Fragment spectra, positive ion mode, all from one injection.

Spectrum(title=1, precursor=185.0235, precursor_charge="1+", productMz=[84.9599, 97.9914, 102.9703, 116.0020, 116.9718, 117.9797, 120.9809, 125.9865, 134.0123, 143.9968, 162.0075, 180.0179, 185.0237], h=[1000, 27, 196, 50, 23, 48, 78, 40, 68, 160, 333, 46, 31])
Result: Probably not a sample metabolite as such: calcium adduct ion, CaC5H9N2O3+. Elutes at 4.1 min.

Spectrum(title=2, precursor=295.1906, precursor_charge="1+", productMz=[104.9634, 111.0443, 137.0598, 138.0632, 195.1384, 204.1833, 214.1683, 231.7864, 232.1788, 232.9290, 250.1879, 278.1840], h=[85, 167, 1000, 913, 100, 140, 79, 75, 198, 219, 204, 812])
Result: C17H27O4+; most likely C17H26O4 as [M+H]+. No structure assigned. Much of the strong signal is not assigned to this ion. Elutes at 4.1 min.

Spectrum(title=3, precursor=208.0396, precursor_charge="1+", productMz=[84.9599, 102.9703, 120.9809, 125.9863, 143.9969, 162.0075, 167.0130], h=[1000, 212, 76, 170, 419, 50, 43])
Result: Probably not a sample metabolite as such: calcium adduct ion, CaC7H10N3O2+. Elutes at 4.1 min.

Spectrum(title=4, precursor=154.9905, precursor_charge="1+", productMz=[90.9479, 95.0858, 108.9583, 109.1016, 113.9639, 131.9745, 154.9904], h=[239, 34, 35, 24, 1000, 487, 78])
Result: Likely inorganic or metal-containing ion. Elutes at 4.5 min.

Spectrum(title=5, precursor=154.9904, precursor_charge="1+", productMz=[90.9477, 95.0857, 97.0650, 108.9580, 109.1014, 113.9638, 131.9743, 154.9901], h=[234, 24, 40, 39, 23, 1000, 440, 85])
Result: Probably not a sample metabolite as such: iron adduct ion, FeC4H7N2O+. Elutes at 4.3 min.

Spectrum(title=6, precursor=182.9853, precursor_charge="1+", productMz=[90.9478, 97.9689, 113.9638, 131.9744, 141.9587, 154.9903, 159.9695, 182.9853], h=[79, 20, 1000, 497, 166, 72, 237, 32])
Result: Likely inorganic or metal-containing ion. Elutes at 4.3 min.

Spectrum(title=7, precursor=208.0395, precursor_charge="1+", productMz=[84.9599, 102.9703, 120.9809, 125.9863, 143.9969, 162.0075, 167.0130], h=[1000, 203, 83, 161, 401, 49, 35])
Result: Probably not a sample metabolite as such: calcium adduct ion, CaC7H10N3O2+. Elutes at 3.8 min.

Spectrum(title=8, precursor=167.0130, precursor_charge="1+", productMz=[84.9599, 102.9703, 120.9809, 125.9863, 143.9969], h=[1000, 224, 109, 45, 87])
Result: Likely inorganic or metal-containing ion. Elutes at 3.8 min.

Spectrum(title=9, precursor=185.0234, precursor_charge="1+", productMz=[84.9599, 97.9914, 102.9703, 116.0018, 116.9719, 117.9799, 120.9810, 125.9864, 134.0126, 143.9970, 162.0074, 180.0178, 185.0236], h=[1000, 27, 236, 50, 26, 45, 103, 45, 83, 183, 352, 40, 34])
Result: Probably not a sample metabolite as such: calcium adduct ion, CaC5H9N2O3+. Elutes at 4.0 min.

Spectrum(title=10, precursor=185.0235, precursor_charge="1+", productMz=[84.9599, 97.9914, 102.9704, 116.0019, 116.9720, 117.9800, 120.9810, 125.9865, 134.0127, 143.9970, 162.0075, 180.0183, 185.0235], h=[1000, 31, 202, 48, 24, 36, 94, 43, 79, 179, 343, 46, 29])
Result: Probably not a sample metabolite as such: calcium adduct ion, CaC5H9N2O3+. Elutes at 3.8 min.

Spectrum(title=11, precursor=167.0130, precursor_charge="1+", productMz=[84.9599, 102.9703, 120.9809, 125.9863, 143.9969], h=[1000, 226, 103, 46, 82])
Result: Likely inorganic or metal-containing ion. Elutes at 4.0 min.

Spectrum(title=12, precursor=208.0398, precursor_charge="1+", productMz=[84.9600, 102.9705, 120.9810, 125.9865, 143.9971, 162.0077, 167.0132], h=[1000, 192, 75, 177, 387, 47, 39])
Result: Probably not a sample metabolite as such: calcium adduct ion, CaC7H10N3O2+. Elutes at 4.6 min.

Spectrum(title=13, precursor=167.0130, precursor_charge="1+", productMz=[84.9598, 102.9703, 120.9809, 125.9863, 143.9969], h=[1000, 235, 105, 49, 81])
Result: Likely inorganic or metal-containing ion. Elutes at 4.3 min.

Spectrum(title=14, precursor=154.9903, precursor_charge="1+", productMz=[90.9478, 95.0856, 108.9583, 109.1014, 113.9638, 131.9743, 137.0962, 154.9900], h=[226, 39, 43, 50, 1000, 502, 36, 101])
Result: Probably not a sample metabolite as such: iron adduct ion, FeC4H7N2O+. Elutes at 3.8 min.

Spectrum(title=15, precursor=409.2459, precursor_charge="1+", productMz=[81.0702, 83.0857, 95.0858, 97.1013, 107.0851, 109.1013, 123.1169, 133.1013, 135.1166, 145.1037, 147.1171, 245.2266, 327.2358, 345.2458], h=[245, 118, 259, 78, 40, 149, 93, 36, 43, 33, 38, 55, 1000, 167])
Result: Fragments with one fitting formula: 123.1169 C9H15+, 109.1013 C8H13+, 97.1013 C7H13+, 95.0858 C7H11+, 83.0857 C6H11+, 81.0702 C6H9+. Elutes at 4.1 min.

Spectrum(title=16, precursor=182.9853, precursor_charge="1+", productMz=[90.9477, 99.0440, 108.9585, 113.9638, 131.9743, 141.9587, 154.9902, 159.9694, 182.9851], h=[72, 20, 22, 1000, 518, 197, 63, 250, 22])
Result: Likely inorganic or metal-containing ion. Elutes at 4.3 min.

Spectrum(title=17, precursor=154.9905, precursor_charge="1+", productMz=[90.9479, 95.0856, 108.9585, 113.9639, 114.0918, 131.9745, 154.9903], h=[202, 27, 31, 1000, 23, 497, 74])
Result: Probably not a sample metabolite as such: iron adduct ion, FeC4H7N2O+. Elutes at 4.6 min.

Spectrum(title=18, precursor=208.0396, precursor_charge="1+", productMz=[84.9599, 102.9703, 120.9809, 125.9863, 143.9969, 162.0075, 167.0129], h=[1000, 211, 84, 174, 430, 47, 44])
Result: Probably not a sample metabolite as such: calcium adduct ion, CaC7H10N3O2+. Elutes at 4.3 min.

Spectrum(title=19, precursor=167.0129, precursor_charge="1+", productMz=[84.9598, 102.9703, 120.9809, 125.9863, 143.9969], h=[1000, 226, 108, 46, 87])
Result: Likely inorganic or metal-containing ion. Elutes at 4.1 min.

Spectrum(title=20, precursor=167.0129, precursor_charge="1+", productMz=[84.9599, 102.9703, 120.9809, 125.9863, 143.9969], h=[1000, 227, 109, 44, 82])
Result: Likely inorganic or metal-containing ion. Elutes at 4.2 min.

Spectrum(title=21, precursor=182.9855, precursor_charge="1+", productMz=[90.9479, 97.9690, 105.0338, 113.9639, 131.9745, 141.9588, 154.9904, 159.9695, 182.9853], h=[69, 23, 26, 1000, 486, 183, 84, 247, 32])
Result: Likely inorganic or metal-containing ion. Elutes at 4.5 min.

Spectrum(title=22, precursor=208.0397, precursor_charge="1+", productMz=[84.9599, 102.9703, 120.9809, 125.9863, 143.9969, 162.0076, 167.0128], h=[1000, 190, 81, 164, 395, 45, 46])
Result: Probably not a sample metabolite as such: calcium adduct ion, CaC7H10N3O2+. Elutes at 4.4 min.

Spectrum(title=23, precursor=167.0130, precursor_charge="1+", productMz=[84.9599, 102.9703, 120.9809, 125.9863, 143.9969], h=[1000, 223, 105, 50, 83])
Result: Likely inorganic or metal-containing ion. Elutes at 4.3 min.

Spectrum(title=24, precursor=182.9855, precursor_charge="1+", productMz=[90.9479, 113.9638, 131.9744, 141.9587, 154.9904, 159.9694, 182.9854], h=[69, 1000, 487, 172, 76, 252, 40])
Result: Likely inorganic or metal-containing ion. Elutes at 4.6 min.

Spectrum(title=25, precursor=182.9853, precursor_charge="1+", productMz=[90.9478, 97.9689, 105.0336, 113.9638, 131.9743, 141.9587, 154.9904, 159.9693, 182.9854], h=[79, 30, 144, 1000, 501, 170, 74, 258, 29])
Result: Likely inorganic or metal-containing ion. Elutes at 4.4 min.

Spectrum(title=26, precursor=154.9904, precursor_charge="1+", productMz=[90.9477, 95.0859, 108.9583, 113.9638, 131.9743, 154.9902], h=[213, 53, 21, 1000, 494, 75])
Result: Likely inorganic or metal-containing ion. Elutes at 4.2 min.

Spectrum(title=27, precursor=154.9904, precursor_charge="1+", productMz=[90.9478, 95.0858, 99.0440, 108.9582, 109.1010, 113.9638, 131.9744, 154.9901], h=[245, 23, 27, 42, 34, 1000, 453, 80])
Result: Probably not a sample metabolite as such: iron adduct ion, FeC4H7N2O+. Elutes at 4.4 min.

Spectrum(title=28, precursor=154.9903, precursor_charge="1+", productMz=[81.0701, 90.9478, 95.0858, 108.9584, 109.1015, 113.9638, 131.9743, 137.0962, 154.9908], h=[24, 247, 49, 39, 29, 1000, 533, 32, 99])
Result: Probably not a sample metabolite as such: iron adduct ion, FeC4H7N2O+. Elutes at 3.9 min.

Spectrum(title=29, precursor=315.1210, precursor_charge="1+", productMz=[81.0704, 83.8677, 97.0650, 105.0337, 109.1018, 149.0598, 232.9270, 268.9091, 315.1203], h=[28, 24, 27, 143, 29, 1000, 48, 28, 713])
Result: Tentative composition C16H20NaO5+. This scan alone may not settle the call. Elutes at 4.1 min.
Chance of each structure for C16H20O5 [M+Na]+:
- 0.34 2-[2-(2-prop-2-ynoxyethoxy)ethoxy]ethyl benzoate, C#CCOCCOCCOCCOC(=O)c1ccccc1
- 0.66 other
Peaks:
- m/z 105.0337 C7H5O+
- m/z 149.0598 C9H9O2+ loss of C7H11NaO3
- m/z 315.1203 C16H20NaO5+ (precursor)

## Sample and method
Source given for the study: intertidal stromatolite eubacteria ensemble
MS platform: Q Exactive
Preparation in this study: Stromatolite extracts and Combiflash C18 fractions analysed by LC-MS/MS on a Q Exactive.
Setting: intertidal pool
Data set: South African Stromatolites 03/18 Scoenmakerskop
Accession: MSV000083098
